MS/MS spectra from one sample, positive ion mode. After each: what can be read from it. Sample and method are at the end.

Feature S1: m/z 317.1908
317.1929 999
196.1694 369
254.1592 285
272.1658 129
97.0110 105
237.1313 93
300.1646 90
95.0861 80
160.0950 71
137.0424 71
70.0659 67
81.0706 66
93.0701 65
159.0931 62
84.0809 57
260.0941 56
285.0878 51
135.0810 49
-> Precursor loses NH3 to 300.1646. Small ions: 135.0810 C9H11O+, 95.0861 C7H11+, 93.0701 C7H9+, 84.0809 C5H10N+, 81.0706 C6H9+, 70.0659 C4H8N+. No formula scored well. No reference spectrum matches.

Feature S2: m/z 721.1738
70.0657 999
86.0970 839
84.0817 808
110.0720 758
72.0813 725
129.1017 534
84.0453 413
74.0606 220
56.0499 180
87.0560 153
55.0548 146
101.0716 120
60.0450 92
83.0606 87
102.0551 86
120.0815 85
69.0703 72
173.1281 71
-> Small ions: 120.0815 C8H10N+, 110.0720 C5H8N3+, 102.0551 C4H8NO2+, 101.0716 C4H9N2O+, 87.0560 C3H7N2O+, 86.0970 C5H12N+, 84.0817 C5H10N+, 84.0453 C4H6NO+, 83.0606 C4H7N2+, 74.0606 C3H8NO+, 72.0813 C4H10N+, 70.0657 C4H8N+, 69.0703 C5H9+, 60.0450 C2H6NO+, 56.0499 C3H6N+, 55.0548 C4H7+. Tentative formulas, best first: C33H25N10O10+ (98% of fragment height). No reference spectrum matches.

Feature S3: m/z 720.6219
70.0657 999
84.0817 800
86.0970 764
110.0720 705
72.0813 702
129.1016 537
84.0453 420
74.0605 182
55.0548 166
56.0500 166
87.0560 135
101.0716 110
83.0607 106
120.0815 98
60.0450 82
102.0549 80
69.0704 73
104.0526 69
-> Small ions: 120.0815 C8H10N+, 110.0720 C5H8N3+, 102.0549 C4H8NO2+, 101.0716 C4H9N2O+, 87.0560 C3H7N2O+, 86.0970 C5H12N+, 84.0817 C5H10N+, 84.0453 C4H6NO+, 83.0607 C4H7N2+, 74.0605 C3H8NO+, 72.0813 C4H10N+, 70.0657 C4H8N+, 69.0704 C5H9+, 60.0450 C2H6NO+, 56.0500 C3H6N+, 55.0548 C4H7+. No formula scored well. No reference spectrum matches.

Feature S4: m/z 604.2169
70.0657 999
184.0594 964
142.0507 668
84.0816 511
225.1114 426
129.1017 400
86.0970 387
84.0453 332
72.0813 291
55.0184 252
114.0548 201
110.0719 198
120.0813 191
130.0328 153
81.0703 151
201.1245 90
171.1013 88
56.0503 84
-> Small ions: 142.0507 C6H8NO3+, 120.0813 C8H10N+, 114.0548 C5H8NO2+, 110.0719 C5H8N3+, 86.0970 C5H12N+, 84.0816 C5H10N+, 84.0453 C4H6NO+, 81.0703 C6H9+, 72.0813 C4H10N+, 70.0657 C4H8N+, 56.0503 C3H6N+, 55.0184 C3H3O+. No formula scored well. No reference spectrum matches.

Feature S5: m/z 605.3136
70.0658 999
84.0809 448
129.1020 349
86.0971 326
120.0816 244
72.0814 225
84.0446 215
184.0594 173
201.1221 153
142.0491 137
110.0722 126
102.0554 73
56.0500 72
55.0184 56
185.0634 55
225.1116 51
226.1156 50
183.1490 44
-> Small ions: 120.0816 C8H10N+, 102.0554 C4H8NO2+, 86.0971 C5H12N+, 84.0809 C5H10N+, 84.0446 C4H6NO+, 72.0814 C4H10N+, 70.0658 C4H8N+, 56.0500 C3H6N+, 55.0184 C3H3O+. No formula scored well. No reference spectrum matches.

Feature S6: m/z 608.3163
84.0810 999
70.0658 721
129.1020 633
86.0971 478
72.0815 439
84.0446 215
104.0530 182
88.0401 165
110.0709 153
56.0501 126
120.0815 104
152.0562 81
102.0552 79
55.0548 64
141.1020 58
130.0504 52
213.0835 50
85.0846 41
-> Small ions: 130.0504 C5H8NO3+, 120.0815 C8H10N+, 102.0552 C4H8NO2+, 88.0401 C3H6NO2+, 86.0971 C5H12N+, 84.0810 C5H10N+, 84.0446 C4H6NO+, 72.0815 C4H10N+, 70.0658 C4H8N+, 56.0501 C3H6N+, 55.0548 C4H7+. No formula scored well. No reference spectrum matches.

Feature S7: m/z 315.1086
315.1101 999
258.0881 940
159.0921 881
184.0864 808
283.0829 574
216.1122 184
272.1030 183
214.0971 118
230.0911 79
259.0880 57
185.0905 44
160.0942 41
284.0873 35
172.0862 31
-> Precursor loses CH4O to 283.0829. Small ions: 159.0921 C10H11N2+. No formula scored well. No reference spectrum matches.

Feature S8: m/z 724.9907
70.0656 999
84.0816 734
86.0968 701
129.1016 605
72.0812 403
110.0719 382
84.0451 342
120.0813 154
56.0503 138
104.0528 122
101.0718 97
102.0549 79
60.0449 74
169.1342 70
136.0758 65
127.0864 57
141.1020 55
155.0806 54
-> Small ions: 169.1342 C9H17N2O+, 120.0813 C8H10N+, 110.0719 C5H8N3+, 102.0549 C4H8NO2+, 101.0718 C4H9N2O+, 86.0968 C5H12N+, 84.0816 C5H10N+, 84.0451 C4H6NO+, 72.0812 C4H10N+, 70.0656 C4H8N+, 60.0449 C2H6NO+, 56.0503 C3H6N+. No formula scored well. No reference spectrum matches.

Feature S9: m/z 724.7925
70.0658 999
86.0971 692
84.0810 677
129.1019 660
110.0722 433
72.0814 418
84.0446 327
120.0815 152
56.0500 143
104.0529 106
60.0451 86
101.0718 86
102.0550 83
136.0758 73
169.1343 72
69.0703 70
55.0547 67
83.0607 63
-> Small ions: 169.1343 C9H17N2O+, 120.0815 C8H10N+, 110.0722 C5H8N3+, 102.0550 C4H8NO2+, 101.0718 C4H9N2O+, 86.0971 C5H12N+, 84.0810 C5H10N+, 84.0446 C4H6NO+, 83.0607 C4H7N2+, 72.0814 C4H10N+, 70.0658 C4H8N+, 69.0703 C5H9+, 60.0451 C2H6NO+, 56.0500 C3H6N+, 55.0547 C4H7+. No formula scored well. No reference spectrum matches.

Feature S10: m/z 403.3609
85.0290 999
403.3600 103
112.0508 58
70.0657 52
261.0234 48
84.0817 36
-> Small ions: 112.0508 C4H6N3O+, 85.0290 C4H5O2+, 70.0657 C4H8N+. No formula scored well. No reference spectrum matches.

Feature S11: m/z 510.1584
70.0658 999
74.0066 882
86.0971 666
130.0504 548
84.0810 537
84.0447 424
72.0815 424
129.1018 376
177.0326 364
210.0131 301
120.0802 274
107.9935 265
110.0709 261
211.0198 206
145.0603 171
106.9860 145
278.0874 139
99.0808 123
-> Small ions: 130.0504 C5H8NO3+, 99.0808 C6H11O+, 86.0971 C5H12N+, 84.0810 C5H10N+, 84.0447 C4H6NO+, 72.0815 C4H10N+, 70.0658 C4H8N+. No formula scored well. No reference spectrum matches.

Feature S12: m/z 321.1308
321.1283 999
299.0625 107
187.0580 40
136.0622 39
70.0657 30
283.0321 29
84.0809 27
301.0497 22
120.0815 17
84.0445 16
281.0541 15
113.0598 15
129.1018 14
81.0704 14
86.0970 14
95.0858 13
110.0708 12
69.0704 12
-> Small ions: 136.0622 C5H6N5+, 120.0815 C8H10N+, 113.0598 C6H9O2+, 95.0858 C7H11+, 86.0970 C5H12N+, 84.0809 C5H10N+, 84.0445 C4H6NO+, 81.0704 C6H9+, 70.0657 C4H8N+, 69.0704 C5H9+. No formula scored well. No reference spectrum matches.

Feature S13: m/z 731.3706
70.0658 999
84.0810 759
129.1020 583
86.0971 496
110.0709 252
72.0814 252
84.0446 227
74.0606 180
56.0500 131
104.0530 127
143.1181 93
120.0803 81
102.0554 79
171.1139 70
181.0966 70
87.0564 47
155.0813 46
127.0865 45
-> Small ions: 171.1139 C8H15N2O2+, 143.1181 C7H15N2O+, 102.0554 C4H8NO2+, 86.0971 C5H12N+, 84.0810 C5H10N+, 84.0446 C4H6NO+, 74.0606 C3H8NO+, 72.0814 C4H10N+, 70.0658 C4H8N+, 56.0500 C3H6N+. No formula scored well. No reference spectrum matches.

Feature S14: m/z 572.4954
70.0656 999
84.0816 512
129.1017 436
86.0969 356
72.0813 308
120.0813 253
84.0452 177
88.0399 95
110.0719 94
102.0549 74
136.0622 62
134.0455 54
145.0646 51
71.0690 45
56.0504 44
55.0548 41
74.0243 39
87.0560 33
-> Small ions: 136.0622 C5H6N5+, 120.0813 C8H10N+, 110.0719 C5H8N3+, 102.0549 C4H8NO2+, 88.0399 C3H6NO2+, 86.0969 C5H12N+, 84.0816 C5H10N+, 84.0452 C4H6NO+, 72.0813 C4H10N+, 70.0656 C4H8N+. No formula scored well. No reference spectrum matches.

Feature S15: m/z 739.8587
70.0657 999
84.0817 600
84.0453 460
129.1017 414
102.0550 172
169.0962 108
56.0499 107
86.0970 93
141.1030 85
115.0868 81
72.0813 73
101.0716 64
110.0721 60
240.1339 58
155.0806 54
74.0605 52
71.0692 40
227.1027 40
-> Small ions: 141.1030 C7H13N2O+, 115.0868 C5H11N2O+, 110.0721 C5H8N3+, 102.0550 C4H8NO2+, 101.0716 C4H9N2O+, 86.0970 C5H12N+, 84.0817 C5H10N+, 84.0453 C4H6NO+, 74.0605 C3H8NO+, 72.0813 C4H10N+, 70.0657 C4H8N+, 56.0499 C3H6N+. No formula scored well. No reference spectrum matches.

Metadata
Source given for the study: Rattus norvegicus
Instrument: Thermo Q Exactive HF-X Orbitrap
Method: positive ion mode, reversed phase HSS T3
Run details: chromatography: Reversed phase; ACQUITY UPLC HSS T3 (100 x 2.1mm,1.8um); material: Rat H9C2 cell line
Title: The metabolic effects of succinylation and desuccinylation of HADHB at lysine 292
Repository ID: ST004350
